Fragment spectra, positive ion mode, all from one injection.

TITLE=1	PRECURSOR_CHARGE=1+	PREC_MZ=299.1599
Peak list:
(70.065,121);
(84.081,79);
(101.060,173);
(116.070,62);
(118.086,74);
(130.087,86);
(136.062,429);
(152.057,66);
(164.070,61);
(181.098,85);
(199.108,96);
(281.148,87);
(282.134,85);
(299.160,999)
Ion formula C14H23N2O5+; adduct and structure open. This scan alone may not settle the call. Confidence 0.93. It comes off at 26 s.
Annotated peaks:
299.160: C14H23N2O5+ (precursor)
282.134: C14H20NO5+ loss of NH3
199.108: C9H15N2O3+
181.098: C9H13N2O2+
164.070: C9H10NO2+
152.057: C7H8N2O2+•
130.087: C6H12NO2+
118.086: C5H12NO2+
116.070: C5H10NO2+
101.060: C5H9O2+
84.081: C5H10N+
70.065: C4H8N+

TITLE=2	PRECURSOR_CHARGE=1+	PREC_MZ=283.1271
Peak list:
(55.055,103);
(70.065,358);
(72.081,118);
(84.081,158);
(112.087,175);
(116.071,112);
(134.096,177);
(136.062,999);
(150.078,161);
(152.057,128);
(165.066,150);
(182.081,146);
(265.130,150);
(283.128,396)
Ion formula probably C11H20N2NaO5+. This ion alone may not settle the call. It comes off at 26 s.

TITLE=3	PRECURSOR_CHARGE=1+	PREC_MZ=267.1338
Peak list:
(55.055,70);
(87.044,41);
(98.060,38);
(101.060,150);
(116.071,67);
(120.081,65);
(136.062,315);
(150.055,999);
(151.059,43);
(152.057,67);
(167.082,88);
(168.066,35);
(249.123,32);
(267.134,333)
Ion formula probably C13H19N2O4+. This ion alone may not settle the call. Confidence 0.89. It comes off at 27 s.
Annotated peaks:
267.134: C13H19N2O4+ (precursor)
167.082: C8H11N2O2+
150.055: C8H8NO2+
120.081: C8H10N+
116.071: C5H10NO2+
101.060: C5H9O2+
87.044: C4H7O2+
55.055: C4H7+

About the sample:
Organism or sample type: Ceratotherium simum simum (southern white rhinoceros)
MS platform: Q Exactive
Preparation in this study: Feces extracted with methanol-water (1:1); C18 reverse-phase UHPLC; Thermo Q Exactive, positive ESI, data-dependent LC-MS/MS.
This injection: latitude and longitude as deposited: 32.88 N, 117.23 W; method: C18 reverse phase, positive ESI, Q Exactive; material: feces; setting: zoo; sex: female; extract: methanol-water (1:1); health: healthy
Project: SD Zoo - Rhino fecal samples 2019
